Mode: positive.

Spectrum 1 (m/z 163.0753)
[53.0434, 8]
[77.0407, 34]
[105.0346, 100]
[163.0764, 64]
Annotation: The ion is C10H11O2+. A better scan would help confirm this. tR 59 s.

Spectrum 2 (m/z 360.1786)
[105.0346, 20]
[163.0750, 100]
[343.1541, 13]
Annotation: Tentatively Di(propylene glycol) dibenzoate, CC(COCC(C)OC(=O)c1ccccc1)OC(=O)c1ccccc1 or a related isomer (C20H22O5, [M+NH4]+). tR 59 s.
Candidates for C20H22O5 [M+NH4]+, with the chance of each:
- Di(propylene glycol) dibenzoate, CC(COCC(C)OC(=O)c1ccccc1)OC(=O)c1ccccc1 (0.29)
- 2-(2-benzoyloxypropoxy)propyl benzoate, CC(COC(=O)c1ccccc1)OCC(C)OC(=O)c1ccccc1 (0.10)
- 2-(1-benzoyloxypropan-2-yloxy)propyl benzoate, CC(COC(=O)c1ccccc1)OC(C)COC(=O)c1ccccc1 (0.08)
- 3-(3-benzoyloxypropoxy)propyl benzoate, O=C(OCCCOCCCOC(=O)c1ccccc1)c1ccccc1 (0.07)
- not listed (0.46)

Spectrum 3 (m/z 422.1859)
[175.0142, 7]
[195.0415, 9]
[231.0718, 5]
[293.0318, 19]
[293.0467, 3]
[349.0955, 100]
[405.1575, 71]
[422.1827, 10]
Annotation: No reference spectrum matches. No formula scored well. tR 60 s.

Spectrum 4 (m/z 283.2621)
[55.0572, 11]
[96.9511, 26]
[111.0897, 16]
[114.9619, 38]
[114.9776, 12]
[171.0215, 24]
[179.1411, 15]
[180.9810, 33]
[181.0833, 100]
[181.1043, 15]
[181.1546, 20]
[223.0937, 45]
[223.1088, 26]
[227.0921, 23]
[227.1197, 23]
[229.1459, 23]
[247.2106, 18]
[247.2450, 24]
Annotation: Tentative composition C18H35O2+. A better scan would help confirm this. Some main peaks are unassigned, so the spectrum may be mixed. tR 61 s.

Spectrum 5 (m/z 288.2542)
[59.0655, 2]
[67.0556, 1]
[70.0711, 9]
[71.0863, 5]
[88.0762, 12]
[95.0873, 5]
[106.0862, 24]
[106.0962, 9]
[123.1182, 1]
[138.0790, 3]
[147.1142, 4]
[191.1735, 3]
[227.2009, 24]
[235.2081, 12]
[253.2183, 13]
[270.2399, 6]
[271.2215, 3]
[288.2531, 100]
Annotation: Tentative composition C16H34NO3+. A better scan would help confirm this. tR 61 s.

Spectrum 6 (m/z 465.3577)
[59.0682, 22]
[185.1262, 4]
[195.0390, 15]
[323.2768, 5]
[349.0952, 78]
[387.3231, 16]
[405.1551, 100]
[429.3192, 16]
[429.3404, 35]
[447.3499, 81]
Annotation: Tentative composition C28H49O5+. A better scan would help confirm this. tR 63 s.

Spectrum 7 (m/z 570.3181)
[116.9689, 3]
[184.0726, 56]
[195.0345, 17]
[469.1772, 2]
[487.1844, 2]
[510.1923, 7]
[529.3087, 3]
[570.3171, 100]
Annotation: The ion is C29H49NO8P+. A better scan would help confirm this. tR 66 s.

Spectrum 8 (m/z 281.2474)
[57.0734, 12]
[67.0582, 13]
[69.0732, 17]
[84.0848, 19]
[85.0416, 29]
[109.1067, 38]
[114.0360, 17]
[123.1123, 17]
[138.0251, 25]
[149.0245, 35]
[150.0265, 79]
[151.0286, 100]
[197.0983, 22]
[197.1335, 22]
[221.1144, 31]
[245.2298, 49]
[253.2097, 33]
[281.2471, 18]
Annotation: Tentative composition C18H33O2+. A better scan would help confirm this. Some main peaks are unassigned, so the spectrum may be mixed. tR 66 s.

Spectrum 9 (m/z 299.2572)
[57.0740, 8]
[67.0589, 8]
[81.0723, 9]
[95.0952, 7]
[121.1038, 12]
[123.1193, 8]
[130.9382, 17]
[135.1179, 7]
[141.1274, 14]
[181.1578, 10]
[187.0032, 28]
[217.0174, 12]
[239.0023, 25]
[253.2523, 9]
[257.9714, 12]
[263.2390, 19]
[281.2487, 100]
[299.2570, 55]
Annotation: The ion is C18H35O3+. A better scan would help confirm this. tR 67 s.

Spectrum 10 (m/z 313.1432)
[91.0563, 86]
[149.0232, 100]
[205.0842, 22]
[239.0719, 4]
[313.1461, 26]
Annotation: The ion is C19H21O4+. A better scan would help confirm this. tR 67 s.

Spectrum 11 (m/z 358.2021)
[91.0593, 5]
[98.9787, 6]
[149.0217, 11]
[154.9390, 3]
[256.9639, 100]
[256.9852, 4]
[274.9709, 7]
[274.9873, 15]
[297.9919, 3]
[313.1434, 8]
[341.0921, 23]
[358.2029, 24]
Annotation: Likely metal adduct ion. tR 67 s.

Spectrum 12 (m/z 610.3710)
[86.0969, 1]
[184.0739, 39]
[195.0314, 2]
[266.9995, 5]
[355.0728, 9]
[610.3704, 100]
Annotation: Ion C29H57NO10P+, likely [M+H]+ of C29H56NO10P; structure open. Likely class: Glycerophospholipids. tR 68 s.

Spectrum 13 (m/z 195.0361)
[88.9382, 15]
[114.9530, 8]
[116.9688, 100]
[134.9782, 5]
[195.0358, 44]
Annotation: Likely inorganic or metal-containing ion. tR 71 s.

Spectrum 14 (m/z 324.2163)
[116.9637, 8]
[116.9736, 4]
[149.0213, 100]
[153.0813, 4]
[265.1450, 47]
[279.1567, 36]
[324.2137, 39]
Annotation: Tentative composition C18H30NO4+. tR 72 s.

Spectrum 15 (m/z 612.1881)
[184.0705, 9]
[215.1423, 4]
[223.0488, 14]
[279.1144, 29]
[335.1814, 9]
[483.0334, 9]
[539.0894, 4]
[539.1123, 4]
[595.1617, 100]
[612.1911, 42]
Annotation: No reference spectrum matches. No formula scored well. Mass differences fit NH3 to 595.1617. tR 73 s.

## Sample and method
Species named by the depositors: Homo sapiens/Rattus norvegicus
Method: QTOF positive mode
Project: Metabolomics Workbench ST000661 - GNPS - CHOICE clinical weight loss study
